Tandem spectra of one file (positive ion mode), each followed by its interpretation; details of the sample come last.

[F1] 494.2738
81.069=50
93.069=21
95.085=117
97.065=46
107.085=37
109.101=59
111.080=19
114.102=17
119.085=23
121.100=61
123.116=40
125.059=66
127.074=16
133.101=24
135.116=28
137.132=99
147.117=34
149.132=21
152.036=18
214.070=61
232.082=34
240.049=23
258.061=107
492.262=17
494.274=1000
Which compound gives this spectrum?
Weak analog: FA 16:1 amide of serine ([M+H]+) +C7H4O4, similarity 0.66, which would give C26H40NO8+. Tentative formulas, best first: C26H40NO8+, score 0.53. Under C26H40NO8+: fragment formulas: 258.061 C10H12NO7+, 240.049 C10H10NO6+, 232.082 C9H14NO6+, 214.070 C9H12NO5+, 149.132 C11H17+, 147.117 C11H15+, 135.116 C10H15+, 133.101 C10H13+, 127.074 C7H11O2+, 125.059 C7H9O2+, 119.085 C9H11+, 111.080 C7H11O+, 109.101 C8H13+, 107.085 C8H11+, 97.065 C6H9O+, 95.085 C7H11+, 93.069 C7H9+, 81.069 C6H9+. Eluted at 6.9 min.

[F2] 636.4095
109.101=35 [C8H13+]
249.146=51
308.257=71 [C19H34NO2+]
413.216=48 [C21H33O8+]
600.390=90 [C35H54NO7+]
601.391=45
618.400=368 [C35H56NO8+]
619.404=137
634.373=39
636.411=1000 [C35H58NO9+ precursor]
What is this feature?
Likely formula C35H57NO9 ([M+H]+, ion C35H58NO9+). Estimated probability 0.81. Eluted at 6.9 min.

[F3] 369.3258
81.070=32 [C6H9+]
95.085=97 [C7H11+]
107.086=37 [C8H11+]
109.100=33 [C8H13+]
114.102=71
121.101=49
133.101=31 [C10H13+]
135.116=36 [C10H15+]
137.132=80
151.062=52
178.158=68 [C12H20N+]
192.174=148 [C13H22N+]
326.284=30 [C23H36N+]
354.241=57
367.210=45
369.326=1000 [C25H41N2+ precursor]
What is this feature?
Tentative composition C25H41N2+. Estimated probability 0.64. Eluted at 6.9 min.

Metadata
Organism or sample type: Dictyonella (sponge)
Preparation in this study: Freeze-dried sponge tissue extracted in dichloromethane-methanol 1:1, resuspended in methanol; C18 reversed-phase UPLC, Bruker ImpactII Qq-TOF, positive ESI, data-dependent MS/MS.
Setting: Solomon Islands
Material: frozen sponge tissue
Extract: dichloromethane-methanol (1:1)
Method: C18 reversed phase, positive ESI, Bruker ImpactII Qq-TOF
Title: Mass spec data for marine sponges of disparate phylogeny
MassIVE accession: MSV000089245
